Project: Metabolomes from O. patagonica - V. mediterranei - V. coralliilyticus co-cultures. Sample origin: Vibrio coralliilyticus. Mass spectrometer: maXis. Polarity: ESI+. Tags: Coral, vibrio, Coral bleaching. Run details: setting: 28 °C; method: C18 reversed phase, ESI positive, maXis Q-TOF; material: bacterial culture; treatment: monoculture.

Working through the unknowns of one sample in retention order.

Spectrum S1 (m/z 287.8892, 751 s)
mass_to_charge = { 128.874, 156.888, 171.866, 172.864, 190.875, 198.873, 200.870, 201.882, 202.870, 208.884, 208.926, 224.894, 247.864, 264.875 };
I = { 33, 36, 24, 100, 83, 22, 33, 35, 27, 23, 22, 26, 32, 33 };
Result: Ion formula probably C4H5Cl2KNO5S+. A better scan would help confirm this. Much of the strong signal is not assigned to this ion.

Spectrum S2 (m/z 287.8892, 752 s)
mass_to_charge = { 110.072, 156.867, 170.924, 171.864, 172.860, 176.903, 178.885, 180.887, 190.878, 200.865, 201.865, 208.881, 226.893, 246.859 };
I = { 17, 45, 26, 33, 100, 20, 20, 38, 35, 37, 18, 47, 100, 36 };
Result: Ion formula probably C4H5Cl2KNO5S+. Much of the strong signal is not assigned to this ion.

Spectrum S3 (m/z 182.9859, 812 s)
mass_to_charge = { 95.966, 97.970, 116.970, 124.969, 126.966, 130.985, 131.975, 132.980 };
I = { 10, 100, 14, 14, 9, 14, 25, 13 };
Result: Likely inorganic or metal-containing ion. A better scan would help confirm this. Confidence 0.78.
